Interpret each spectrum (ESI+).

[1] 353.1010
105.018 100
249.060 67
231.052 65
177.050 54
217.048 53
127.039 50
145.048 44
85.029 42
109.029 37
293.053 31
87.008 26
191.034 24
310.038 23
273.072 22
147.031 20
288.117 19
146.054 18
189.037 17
By mass alone: 105.018 C3H5O4+, 87.008 C3H3O3+, 85.029 C4H5O2+. No confident formula. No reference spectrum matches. Observed at 1.4 min.

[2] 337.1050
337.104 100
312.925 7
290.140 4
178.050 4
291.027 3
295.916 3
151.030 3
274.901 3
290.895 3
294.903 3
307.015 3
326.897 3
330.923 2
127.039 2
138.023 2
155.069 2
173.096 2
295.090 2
Ion formula probably C18H18NaO5+. Another ion of the same compound would help confirm this. Observed at 1.1 min.

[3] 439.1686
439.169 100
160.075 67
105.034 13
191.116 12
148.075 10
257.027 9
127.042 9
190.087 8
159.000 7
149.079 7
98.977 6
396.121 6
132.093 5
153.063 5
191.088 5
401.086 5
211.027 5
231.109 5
C20H27N2O9+; most likely C20H26N2O9 as [M+H]+. No structure assigned. This scan alone may not settle the call. (p = 0.88). Observed at 1.4 min.
Structure candidates for C20H26N2O9 [M+H]+, most likely first: CNCCc1c[nH]c2ccc(OC3OC(COC(=O)CC(=O)O)C(O)C(O)C3O)cc12 (in silico) (0.14); something else (0.86)
Assigned peaks: 105.034 C7H5O+; 148.075 C9H10NO+; 149.079 C6H13O4+; 160.075 C10H10NO+; 190.087 C11H12NO2+; 257.027 C10H9O8+; 439.169 C20H27N2O9+ precursor

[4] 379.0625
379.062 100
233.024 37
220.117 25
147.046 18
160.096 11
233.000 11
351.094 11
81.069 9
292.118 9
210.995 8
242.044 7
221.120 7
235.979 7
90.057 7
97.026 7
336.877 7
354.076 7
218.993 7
Ion formula probably C15H16NaO10+. This scan alone may not settle the call. Much of the strong signal is not assigned to this ion. Observed at 1.4 min.

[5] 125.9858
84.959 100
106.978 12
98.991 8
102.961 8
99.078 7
Probably not a sample metabolite as such: calcium adduct ion, CaC3H4NO2+. This scan alone may not settle the call. (p = 0.88). Observed at 1.0 min.

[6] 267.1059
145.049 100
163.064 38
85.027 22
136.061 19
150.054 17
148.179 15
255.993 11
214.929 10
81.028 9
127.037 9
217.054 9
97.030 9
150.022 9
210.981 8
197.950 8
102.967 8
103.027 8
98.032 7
Ion formula probably C10H19O8+. (p = 0.72). Observed at 0.6 min.
Assigned peaks: 85.027 C4H5O2+; 145.049 C6H9O4+

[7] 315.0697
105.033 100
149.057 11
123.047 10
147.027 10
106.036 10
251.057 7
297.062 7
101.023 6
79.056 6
Ion formula probably C13H15O9+. Another ion of the same compound would help confirm this. (p = 0.88). Observed at 1.2 min.
Assigned peaks: 101.023 C4H5O3+; 105.033 C7H5O+; 147.027 C5H7O5+; 297.062 C13H13O8+ (loss of H2O)

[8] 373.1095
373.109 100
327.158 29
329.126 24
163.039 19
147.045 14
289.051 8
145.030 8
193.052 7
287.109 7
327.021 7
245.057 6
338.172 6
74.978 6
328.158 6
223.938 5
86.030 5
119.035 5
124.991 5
Ion formula probably C14H22NaO10+. This scan alone may not settle the call. Observed at 1.5 min.

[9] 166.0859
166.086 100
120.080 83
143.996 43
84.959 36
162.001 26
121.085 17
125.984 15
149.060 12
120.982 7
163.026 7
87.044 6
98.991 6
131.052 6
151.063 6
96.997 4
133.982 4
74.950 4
[M+H]+ of C9H11NO2, probably Phenylalanine, NC(Cc1ccccc1)C(=O)O. Observed at 0.8 min.

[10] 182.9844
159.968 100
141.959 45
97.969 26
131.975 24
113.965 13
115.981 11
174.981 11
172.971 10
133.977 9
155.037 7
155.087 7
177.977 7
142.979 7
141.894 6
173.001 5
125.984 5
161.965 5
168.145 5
Likely inorganic or metal-containing ion. (p = 0.80). Observed at 1.3 min.

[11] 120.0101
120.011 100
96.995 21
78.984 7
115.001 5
Ion formula probably C3H6NO2S+. This scan alone may not settle the call. Observed at 0.6 min.

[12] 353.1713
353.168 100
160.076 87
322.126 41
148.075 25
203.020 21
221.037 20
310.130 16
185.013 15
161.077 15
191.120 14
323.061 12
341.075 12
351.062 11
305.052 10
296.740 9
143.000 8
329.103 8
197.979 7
C17H25N2O6+; most likely C17H24N2O6 as [M+H]+. No structure assigned. This scan alone may not settle the call. (p = 0.72). Observed at 0.6 min.
Structure candidates for C17H24N2O6 [M+H]+, most likely first: CNCCc1c[nH]c2ccc(OC3OC(CO)C(O)C(O)C3O)cc12 (0.14); something else (0.86)
Assigned peaks: 148.075 C9H10NO+; 160.076 C10H10NO+; 310.130 C15H20NO6+ (loss of C2H5N); 322.126 C16H20NO6+ (loss of CH5N); 353.168 C17H25N2O6+ precursor

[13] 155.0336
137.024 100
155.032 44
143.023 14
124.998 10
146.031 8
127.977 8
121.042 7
C7H7O4+; most likely C7H6O4 as [M+H]+. No structure assigned. This scan alone may not settle the call. (p = 0.72). Observed at 1.1 min.
Structure candidates for C7H6O4 [M+H]+, most likely first: 2,4-Dihydroxybenzoic acid, O=C(O)c1ccc(O)cc1O (0.10); 3,5-dihydroxybenzoic acid, O=C(O)c1cc(O)cc(O)c1 (0.05); 3-acetyl-4-hydroxypyran-2-one, CC(=O)c1c(O)ccoc1=O (0.05); 3,4,5-trihydroxycyclohepta-2,4,6-trien-1-one, O=c1ccc(O)c(O)c(O)c1 (0.04); 2,3-Dihydroxybenzoic acid, O=C(O)c1cccc(O)c1O (0.03); something else (0.73)
Assigned peaks: 137.024 C7H5O3+ (loss of H2O)

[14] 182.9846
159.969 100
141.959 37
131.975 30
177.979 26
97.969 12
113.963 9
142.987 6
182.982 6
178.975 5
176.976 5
Likely inorganic or metal-containing ion. (p = 0.80). Observed at 0.7 min.

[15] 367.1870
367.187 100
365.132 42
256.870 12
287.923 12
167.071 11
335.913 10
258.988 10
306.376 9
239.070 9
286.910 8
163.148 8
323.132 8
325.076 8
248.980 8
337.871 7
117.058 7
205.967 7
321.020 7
The ion is C18H27N2O6+. This scan alone may not settle the call. Observed at 0.7 min.

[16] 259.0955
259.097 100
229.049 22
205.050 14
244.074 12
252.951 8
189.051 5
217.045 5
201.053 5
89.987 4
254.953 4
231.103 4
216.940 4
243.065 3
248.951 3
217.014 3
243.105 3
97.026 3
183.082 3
Ion formula probably C15H15O4+. Observed at 1.2 min.

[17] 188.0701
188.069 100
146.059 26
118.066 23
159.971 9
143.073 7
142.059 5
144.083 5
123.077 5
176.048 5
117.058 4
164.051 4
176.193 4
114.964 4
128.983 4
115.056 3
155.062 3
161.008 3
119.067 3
The ion is C11H10NO2+. Observed at 1.4 min.

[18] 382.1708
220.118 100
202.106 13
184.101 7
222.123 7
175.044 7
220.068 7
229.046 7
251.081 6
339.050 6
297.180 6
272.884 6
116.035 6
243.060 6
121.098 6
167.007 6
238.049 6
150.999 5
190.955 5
[M+H]+ of C15H27NO10; a weak lead is CC(C)(COC1OC(CO)C(O)C(O)C1O)C(O)C(=O)NCCC(=O)O or something close to it. Likely class: Fatty Acyls. This scan alone may not settle the call. (p = 0.52). Observed at 1.4 min.
Structure candidates for C15H27NO10 [M+H]+, most likely first: CC(C)(COC1OC(CO)C(O)C(O)C1O)C(O)C(=O)NCCC(=O)O (0.21); something else (0.79)
Assigned peaks: 116.035 C4H6NO3+; 202.106 C9H16NO4+; 220.118 C9H18NO5+

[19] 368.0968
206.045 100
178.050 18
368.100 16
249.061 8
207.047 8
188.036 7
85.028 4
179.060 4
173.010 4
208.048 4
C16H18NO9+; most likely C16H17NO9 as [M+H]+. No structure assigned. This scan alone may not settle the call. (p = 0.72). Observed at 1.4 min.
Assigned peaks: 85.028 C4H5O2+; 178.050 C9H8NO3+; 206.045 C10H8NO4+; 249.061 C9H13O8+; 368.100 C16H18NO9+ precursor

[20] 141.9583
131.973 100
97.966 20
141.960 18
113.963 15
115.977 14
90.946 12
Likely inorganic or metal-containing ion. (p = 0.80). Observed at 0.6 min.

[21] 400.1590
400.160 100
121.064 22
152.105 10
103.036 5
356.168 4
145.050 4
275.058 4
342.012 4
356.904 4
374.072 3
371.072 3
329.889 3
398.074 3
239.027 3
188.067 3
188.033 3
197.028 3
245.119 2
The ion is C18H26NO9+. This scan alone may not settle the call. Observed at 1.3 min.

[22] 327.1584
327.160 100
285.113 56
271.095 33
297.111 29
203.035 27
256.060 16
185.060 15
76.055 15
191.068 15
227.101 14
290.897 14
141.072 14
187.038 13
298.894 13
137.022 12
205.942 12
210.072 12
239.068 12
C20H23O4+; most likely C20H22O4 as [M+H]+. No structure assigned. Observed at 1.1 min.

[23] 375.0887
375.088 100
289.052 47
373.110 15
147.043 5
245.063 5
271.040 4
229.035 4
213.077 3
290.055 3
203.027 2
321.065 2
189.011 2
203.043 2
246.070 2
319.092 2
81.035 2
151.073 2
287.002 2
C13H20NaO11+; most likely C13H20O11 as [M+Na]+. No structure assigned. This scan alone may not settle the call. (p = 0.75). Observed at 1.4 min.
Structure candidates for C13H20O11 [M+Na]+, most likely first: CC(C)(OC1OC(COC(=O)CC(=O)O)C(O)C(O)C1O)C(=O)O (in silico) (0.10); something else (0.90)
Assigned peaks: 151.073 C7H12NaO2+; 213.077 C10H13O5+; 229.035 C9H9O7+; 271.040 C9H12NaO8+; 287.002 C8H8NaO10+ (loss of C5H12O); 289.052 C9H14NaO9+ (loss of C4H6O2); 375.088 C13H20NaO11+ precursor

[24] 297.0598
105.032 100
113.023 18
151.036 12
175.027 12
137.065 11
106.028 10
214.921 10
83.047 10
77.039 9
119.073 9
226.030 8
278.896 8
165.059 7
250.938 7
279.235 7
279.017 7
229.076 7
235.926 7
C13H13O8+; most likely C13H12O8 as [M+H]+. No structure assigned. This scan alone may not settle the call. (p = 0.72). Observed at 1.2 min.
Structure candidates for C13H12O8 [M+H]+, most likely first: 2-(2-benzoyloxy-2-oxoethyl)-2-hydroxybutanedioic acid, O=C(O)CC(O)(CC(=O)OC(=O)c1ccccc1)C(=O)O (0.08); 2-benzoyloxypropane-1,2,3-tricarboxylic acid, O=C(O)CC(CC(=O)O)(OC(=O)c1ccccc1)C(=O)O (0.05); something else (0.87)
Assigned peaks: 77.039 C6H5+; 105.032 C7H5O+; 113.023 C5H5O3+

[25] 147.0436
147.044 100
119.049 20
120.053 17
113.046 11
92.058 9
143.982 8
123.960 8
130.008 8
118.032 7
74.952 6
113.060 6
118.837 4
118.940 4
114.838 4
The ion is C9H7O2+. Observed at 1.4 min.

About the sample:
Organism: Citrus sinensis
Acquired on: maXis 4G
Preparation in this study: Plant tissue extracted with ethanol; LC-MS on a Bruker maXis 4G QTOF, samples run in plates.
Health: Unclassified
Hlb disease rating: 3.5
Genotype: rootstock: Swingle
Strain: Valencia
Material: Leaf
Study: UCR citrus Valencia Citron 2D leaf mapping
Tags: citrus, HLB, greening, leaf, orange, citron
